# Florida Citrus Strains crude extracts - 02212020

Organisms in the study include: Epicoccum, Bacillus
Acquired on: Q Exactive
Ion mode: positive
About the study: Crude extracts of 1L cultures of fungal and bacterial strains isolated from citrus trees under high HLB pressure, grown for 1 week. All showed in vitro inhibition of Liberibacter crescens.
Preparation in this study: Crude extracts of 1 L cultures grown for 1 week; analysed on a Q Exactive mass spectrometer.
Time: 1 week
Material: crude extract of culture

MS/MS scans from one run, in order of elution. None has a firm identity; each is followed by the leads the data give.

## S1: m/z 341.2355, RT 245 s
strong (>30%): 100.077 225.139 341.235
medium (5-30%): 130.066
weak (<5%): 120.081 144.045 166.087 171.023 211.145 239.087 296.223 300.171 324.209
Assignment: Tentative composition C20H29N4O+.
Assigned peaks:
341.235 C20H29N4O+ (precursor)
225.139 C15H17N2+
130.066 C9H8N+
100.077 C5H10NO+
Candidates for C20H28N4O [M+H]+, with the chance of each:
terguride, CCN(CC)C(=O)NC1CC2c3cccc4[nH]cc(c34)CC2N(C)C1 43%
none of these 57%

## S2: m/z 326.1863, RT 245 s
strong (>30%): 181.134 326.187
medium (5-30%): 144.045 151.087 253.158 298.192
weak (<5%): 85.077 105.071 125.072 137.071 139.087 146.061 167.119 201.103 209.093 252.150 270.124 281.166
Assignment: Likely formula C19H23N3O2 ([M+H]+, ion C19H24N3O2+).
Assigned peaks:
326.187 C19H24N3O2+ (precursor)
298.192 C18H24N3O+ (loss of CO)
181.134 C10H17N2O+
151.087 C8H11N2O+
144.045 C9H6NO+

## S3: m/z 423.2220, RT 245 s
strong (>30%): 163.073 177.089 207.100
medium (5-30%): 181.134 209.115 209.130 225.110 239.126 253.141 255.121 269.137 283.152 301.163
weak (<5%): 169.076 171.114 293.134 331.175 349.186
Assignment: Tentative composition C15H31N6O8+.
Assigned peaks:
283.152 C10H23N2O7+
269.137 C9H21N2O7+
255.121 C8H19N2O7+
253.141 C9H21N2O6+
239.126 C8H19N2O6+
209.130 C11H17N2O2+
181.134 C10H17N2O+
177.089 C7H9N6+
163.073 C6H7N6+
Candidates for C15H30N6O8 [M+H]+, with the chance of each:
COCOCOCN(CO)c1nc(N(CO)COC)nc(N(COC)COC)n1 15%
none of these 85%

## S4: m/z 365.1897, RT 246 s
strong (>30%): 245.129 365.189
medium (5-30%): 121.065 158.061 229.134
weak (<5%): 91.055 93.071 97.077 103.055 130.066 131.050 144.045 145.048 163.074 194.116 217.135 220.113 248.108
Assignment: Low-mass fragments fit 130.066 C9H8N+, 121.065 C8H9O+, 103.055 C8H7+, 97.077 C5H9N2+, 93.071 C7H9+. Formula: undetermined. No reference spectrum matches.

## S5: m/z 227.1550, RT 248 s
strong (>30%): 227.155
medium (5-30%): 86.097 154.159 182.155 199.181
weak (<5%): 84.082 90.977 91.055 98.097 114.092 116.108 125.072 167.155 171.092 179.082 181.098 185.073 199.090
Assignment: Tentative composition C15H19N2+.
Assigned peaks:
227.155 C15H19N2+ (precursor)
91.055 C7H7+
86.097 C5H12N+

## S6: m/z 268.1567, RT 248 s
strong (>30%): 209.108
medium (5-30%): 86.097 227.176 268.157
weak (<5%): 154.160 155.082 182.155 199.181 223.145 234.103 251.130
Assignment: [M+H]+ of C15H17N5; best candidate, uncertain: 2-[3-(9H-pyrido[3,4-b]indol-1-yl)propyl]guanidine, NC(N)=NCCCc1nccc2c1[nH]c1ccccc12.
Assigned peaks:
268.157 C15H18N5+ (precursor)
251.130 C15H15N4+ (loss of NH3)
209.108 C14H13N2+ (loss of CH5N3)
86.097 C5H12N+
Candidates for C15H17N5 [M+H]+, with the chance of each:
2-[3-(9H-pyrido[3,4-b]indol-1-yl)propyl]guanidine, NC(N)=NCCCc1nccc2c1[nH]c1ccccc12 50%
6,6-dimethyl-1-naphthalen-2-yl-1,3,5-triazine-2,4-diamine, CC1(C)N=C(N)N=C(N)N1c1ccc2ccccc2c1 6%
none of these 44%

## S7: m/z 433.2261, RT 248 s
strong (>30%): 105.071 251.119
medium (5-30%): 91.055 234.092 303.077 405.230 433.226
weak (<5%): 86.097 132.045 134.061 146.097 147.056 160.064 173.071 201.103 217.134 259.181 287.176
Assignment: Tentative composition C25H29N4O3+.
Assigned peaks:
433.226 C25H29N4O3+ (precursor)
405.230 C24H29N4O2+ (loss of CO)
303.077 C18H11N2O3+
251.119 C16H15N2O+
234.092 C16H12NO+
147.056 C8H7N2O+
105.071 C8H9+
91.055 C7H7+

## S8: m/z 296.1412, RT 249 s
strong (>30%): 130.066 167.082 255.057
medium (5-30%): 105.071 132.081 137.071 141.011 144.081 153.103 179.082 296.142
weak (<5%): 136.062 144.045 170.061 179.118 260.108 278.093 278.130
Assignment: Tentative composition C17H18N3O2+.
Assigned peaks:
296.142 C17H18N3O2+ (precursor)
278.130 C17H16N3O+ (loss of H2O)
179.082 C9H11N2O2+
167.082 C8H11N2O2+
153.103 C8H13N2O+
144.081 C10H10N+
137.071 C7H9N2O+
132.081 C9H10N+
130.066 C9H8N+
105.071 C8H9+

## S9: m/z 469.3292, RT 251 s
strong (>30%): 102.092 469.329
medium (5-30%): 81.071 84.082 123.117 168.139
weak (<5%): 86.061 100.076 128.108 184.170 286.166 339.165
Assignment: Tentative composition C25H45N2O6+.
Assigned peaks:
469.329 C25H45N2O6+ (precursor)
286.166 C14H24NO5+
168.139 C10H18NO+
123.117 C9H15+
102.092 C5H12NO+
84.082 C5H10N+
81.071 C6H9+

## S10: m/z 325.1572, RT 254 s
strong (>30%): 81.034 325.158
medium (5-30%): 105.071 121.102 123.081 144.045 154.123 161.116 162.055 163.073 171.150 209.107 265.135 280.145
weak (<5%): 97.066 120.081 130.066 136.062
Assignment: Formula candidates: C16H22FN2O4+ (76% of fragment height); C19H21N2O3+ (72% of fragment height). The first would be C16H21FN2O4 as [M+H]+. Assuming C16H22FN2O4+: main product ions: 265.135 C14H18FN2O2+, 171.150 C9H19N2O+, 163.073 C5H11N2O4+, 162.055 C9H8NO2+, 154.123 C9H16NO+, 144.045 C9H6NO+, 130.066 C9H8N+, 123.081 C8H11O+, 121.102 C9H13+, 97.066 C6H9O+. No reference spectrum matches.

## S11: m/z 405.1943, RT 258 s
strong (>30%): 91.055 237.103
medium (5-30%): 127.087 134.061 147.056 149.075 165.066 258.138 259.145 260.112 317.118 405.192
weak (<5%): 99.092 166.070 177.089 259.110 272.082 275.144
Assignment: Low-mass fragments fit 127.087 C6H11N2O+, 91.055 C7H7+. Often a marker: 91.055 (benzyl or tropylium); isomers are possible. Formula candidates: C23H25N4O3+ (81% of fragment height). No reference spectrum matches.

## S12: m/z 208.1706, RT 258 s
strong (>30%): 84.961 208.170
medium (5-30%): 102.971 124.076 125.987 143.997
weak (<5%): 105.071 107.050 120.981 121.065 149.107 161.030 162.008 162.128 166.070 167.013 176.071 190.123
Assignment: Tentative composition C13H22NO+. The call may need more than this one scan.

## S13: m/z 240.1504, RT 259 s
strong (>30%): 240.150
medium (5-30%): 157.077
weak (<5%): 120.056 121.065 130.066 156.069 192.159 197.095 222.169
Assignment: Likely formula C15H17N3 ([M+H]+, ion C15H18N3+).
Assigned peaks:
240.150 C15H18N3+ (precursor)
197.095 C12H11N3+•
157.077 C10H9N2+ (loss of C5H9N)
130.066 C9H8N+
120.056 C6H6N3+
Candidates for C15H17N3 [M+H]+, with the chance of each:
3-(2-butyl-1H-imidazol-5-yl)-1H-indole, CCCCc1ncc(-c2c[nH]c3ccccc23)[nH]1 13%
7-butyl-6-phenyl-5H-imidazo[1,2-b]pyrazole, CCCCc1c(-c2ccccc2)[nH]n2ccnc12 8%
none of these 79%

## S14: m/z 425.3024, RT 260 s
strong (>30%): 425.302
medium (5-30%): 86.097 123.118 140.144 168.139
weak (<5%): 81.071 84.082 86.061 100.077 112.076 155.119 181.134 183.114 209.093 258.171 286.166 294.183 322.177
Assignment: Tentative composition C23H41N2O5+.
Assigned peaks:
425.302 C23H41N2O5+ (precursor)
286.166 C14H24NO5+
258.171 C13H24NO4+
209.093 C10H13N2O3+
183.114 C9H15N2O2+
181.134 C10H17N2O+
168.139 C10H18NO+
155.119 C8H15N2O+
140.144 C9H18N+
123.118 C9H15+
100.077 C5H10NO+
86.097 C5H12N+
86.061 C4H8NO+
84.082 C5H10N+
81.071 C6H9+
Candidates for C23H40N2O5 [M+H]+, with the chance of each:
CC1(C)CC(OC(=O)C(CC=O)C(=O)OC2CC(C)(C)NC(C)(C)C2)CC(C)(C)N1 14%
CC(=O)C(C(=O)OC1CC(C)(C)NC(C)(C)C1)C(=O)OC1CC(C)(C)NC(C)(C)C1 14%
none of these 72%

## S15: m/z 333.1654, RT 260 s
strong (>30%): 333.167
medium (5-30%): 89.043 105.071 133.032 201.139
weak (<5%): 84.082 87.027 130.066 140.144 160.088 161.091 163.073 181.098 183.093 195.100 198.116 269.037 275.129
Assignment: Low-mass fragments fit 105.071 C8H9+, 84.082 C5H10N+. Formula candidates: C18H25N2O2S+ (68% of fragment height). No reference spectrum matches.
